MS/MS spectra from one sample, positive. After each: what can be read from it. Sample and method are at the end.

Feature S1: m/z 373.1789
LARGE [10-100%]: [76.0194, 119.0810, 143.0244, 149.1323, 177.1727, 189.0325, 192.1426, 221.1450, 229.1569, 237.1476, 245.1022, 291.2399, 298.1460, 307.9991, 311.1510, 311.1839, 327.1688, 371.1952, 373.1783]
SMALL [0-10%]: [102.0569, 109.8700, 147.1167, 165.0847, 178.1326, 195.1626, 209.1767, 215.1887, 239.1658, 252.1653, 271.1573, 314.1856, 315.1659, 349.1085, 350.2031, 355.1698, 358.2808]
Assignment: Losses from the precursor: C2H5NO2 to 298.1460. Fragments with one fitting formula: 149.1323 C11H17+, 147.1167 C11H15+, 119.0810 C4H11N2O2+. It comes off at 284 s.

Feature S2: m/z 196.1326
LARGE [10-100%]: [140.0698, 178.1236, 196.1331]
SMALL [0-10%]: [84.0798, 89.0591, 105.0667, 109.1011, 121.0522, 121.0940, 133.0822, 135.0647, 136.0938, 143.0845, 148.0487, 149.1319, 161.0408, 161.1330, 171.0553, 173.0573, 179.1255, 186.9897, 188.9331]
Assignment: Best ion formula, uncertain: C11H18NO2+. It comes off at 259 s.

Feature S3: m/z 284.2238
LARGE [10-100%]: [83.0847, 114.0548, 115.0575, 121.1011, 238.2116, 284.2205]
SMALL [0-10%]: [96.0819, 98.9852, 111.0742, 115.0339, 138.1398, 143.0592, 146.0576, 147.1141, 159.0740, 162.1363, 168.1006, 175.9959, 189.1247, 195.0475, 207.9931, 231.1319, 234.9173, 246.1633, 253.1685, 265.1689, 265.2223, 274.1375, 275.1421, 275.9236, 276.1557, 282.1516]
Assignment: Fragments with one fitting formula: 121.1011 C9H13+, 114.0548 C5H8NO2+, 83.0847 C6H11+. It comes off at 253 s.

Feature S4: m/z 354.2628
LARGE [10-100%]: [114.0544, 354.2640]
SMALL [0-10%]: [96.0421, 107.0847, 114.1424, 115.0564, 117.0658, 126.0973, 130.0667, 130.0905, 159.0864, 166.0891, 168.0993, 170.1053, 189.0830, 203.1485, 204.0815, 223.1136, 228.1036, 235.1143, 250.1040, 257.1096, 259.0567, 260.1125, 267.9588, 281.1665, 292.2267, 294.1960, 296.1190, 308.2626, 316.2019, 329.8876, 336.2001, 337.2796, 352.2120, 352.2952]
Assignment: Best ion formula, uncertain: C20H36NO4+. It comes off at 270 s.
Assigned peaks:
  354.2640 = precursor
  114.0544 = C5H8NO2+

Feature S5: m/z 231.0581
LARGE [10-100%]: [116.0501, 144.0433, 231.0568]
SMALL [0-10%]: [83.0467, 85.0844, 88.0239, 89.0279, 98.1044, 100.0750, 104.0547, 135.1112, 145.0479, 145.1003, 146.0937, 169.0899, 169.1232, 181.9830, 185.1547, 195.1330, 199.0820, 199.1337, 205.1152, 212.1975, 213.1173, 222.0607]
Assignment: Best ion formula, uncertain: C12H11N2OS+. This spectrum alone may not be enough to confirm it. It comes off at 248 s.
Assigned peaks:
  231.0568 = precursor
  144.0433 = C9H6NO+
  116.0501 = C8H6N+
Chance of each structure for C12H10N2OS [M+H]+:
  3-(4,5-dihydro-1,3-thiazole-2-carbonyl)-1H-indole, O=C(C1=NCCS1)c1c[nH]c2ccccc12, p=40%
  something else, p=60%

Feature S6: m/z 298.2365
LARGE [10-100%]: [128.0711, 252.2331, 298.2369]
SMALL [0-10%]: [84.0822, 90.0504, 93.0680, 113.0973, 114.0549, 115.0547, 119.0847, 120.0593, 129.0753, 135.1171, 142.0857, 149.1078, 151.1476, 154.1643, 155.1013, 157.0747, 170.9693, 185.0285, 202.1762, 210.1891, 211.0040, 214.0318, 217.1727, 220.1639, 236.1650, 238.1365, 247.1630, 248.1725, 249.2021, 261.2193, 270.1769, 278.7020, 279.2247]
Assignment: Likely formula C17H31NO3 ([M+H]+, ion C17H32NO3+). This scan alone may not settle the call. It comes off at 262 s.
Assigned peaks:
  298.2369 = precursor
  236.1650 = C14H22NO2+
  151.1476 = C11H19+
  142.0857 = C7H12NO2+
  135.1171 = C10H15+
  128.0711 = C6H10NO2+
  119.0847 = C9H11+
  115.0547 = C9H7+
  114.0549 = C5H8NO2+

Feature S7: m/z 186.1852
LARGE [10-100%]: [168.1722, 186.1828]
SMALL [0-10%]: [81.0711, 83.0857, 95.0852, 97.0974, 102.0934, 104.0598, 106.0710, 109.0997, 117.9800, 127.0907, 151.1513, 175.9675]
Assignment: Fragments with one fitting formula: 83.0857 C6H11+. It comes off at 248 s.

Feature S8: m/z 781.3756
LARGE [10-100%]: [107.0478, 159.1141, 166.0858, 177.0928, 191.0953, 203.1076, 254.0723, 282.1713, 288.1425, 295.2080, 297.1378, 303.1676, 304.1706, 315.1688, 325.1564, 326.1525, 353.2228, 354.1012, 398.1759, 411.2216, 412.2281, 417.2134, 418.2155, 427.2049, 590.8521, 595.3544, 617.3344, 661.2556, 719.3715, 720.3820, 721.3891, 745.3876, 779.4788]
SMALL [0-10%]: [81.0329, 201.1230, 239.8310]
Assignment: No annotation. It comes off at 252 s.

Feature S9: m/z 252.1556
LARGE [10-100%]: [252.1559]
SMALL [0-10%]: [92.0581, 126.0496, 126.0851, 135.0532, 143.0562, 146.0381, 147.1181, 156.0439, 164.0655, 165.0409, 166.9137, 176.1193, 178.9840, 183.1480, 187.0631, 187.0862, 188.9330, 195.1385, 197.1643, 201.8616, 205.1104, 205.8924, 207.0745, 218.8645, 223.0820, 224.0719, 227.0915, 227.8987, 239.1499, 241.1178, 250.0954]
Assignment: Composition C12H23NNaO3+; not identified further. Another ion of the same compound would help confirm this. It comes off at 255 s.

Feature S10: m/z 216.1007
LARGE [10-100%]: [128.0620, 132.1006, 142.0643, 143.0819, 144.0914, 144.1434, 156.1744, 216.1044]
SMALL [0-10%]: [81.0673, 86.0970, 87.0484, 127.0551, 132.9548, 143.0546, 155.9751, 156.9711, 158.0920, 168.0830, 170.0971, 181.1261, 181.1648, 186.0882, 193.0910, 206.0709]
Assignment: Fragments with one fitting formula: 142.0643 C10H8N+, 86.0970 C5H12N+. It comes off at 246 s.

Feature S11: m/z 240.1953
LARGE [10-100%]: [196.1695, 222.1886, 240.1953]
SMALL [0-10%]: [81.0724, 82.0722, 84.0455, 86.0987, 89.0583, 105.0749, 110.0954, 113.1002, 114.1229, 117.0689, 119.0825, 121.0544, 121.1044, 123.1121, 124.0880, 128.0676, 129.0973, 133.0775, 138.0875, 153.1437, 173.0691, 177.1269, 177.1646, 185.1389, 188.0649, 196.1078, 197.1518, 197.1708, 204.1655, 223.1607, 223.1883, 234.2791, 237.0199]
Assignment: Composition C14H26NO2+; not identified further. It comes off at 273 s.

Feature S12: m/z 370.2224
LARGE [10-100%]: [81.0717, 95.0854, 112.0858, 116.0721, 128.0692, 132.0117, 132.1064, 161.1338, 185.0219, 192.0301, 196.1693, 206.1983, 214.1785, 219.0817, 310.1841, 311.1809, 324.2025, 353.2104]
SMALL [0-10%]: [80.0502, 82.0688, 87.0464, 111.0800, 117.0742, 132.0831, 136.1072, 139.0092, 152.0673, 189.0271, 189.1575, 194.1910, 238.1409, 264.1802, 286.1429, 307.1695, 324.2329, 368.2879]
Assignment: Fragments with one fitting formula: 112.0858 C5H10N3+, 95.0854 C7H11+. It comes off at 284 s.

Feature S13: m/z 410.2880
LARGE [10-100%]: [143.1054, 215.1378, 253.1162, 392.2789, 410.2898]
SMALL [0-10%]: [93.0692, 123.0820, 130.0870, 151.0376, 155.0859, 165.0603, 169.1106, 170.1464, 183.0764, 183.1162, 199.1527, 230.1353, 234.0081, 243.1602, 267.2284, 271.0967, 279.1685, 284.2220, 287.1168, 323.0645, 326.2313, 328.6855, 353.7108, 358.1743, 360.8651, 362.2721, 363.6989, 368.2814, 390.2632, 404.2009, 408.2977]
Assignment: Fragments with one fitting formula: 155.0859 C12H11+, 93.0692 C7H9+. It comes off at 254 s.

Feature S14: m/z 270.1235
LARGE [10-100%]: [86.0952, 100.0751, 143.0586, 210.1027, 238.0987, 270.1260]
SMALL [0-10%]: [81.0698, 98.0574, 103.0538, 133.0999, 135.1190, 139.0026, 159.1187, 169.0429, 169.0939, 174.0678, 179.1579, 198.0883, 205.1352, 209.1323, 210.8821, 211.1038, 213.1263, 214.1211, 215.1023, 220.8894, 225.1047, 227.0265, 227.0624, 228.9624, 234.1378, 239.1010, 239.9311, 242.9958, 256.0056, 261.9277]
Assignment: Losses from the precursor: C2H4O2 to 210.1027. Fragments with one fitting formula: 103.0538 C8H7+, 81.0698 C6H9+. It comes off at 250 s.

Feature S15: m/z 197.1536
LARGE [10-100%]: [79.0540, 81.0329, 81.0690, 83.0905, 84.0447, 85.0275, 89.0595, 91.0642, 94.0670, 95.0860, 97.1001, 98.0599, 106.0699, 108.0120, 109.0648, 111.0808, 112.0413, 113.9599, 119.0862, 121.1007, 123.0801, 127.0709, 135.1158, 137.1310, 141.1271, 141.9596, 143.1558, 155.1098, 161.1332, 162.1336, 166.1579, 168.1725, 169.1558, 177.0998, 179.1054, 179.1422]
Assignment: Composition C12H21O2+; not identified further. It comes off at 269 s.

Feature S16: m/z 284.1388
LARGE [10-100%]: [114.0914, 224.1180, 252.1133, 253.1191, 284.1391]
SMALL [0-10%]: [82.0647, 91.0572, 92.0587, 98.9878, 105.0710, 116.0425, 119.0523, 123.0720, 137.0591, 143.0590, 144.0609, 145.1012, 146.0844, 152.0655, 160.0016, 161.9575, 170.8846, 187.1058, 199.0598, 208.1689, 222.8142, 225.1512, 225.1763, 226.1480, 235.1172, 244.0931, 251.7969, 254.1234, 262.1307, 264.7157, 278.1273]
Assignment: Likely formula C16H17N3O2 ([M+H]+, ion C16H18N3O2+). It comes off at 264 s.
Assigned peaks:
  284.1391 = precursor
  253.1191 = C15H15N3O+•
  252.1133 = C15H14N3O+
  224.1180 = C14H14N3+
  145.1012 = C11H13+
  143.0590 = C9H7N2+
  137.0591 = C8H9O2+
  114.0914 = C6H12NO+
  82.0647 = C5H8N+

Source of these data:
Species: Homo sapiens
MS platform: maXis
Study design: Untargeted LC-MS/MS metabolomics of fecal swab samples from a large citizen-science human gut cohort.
Clinical group: unhealthy (not otherwise specified)
Material: feces
Extract: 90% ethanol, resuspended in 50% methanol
Project: AmericanGut3K dataset
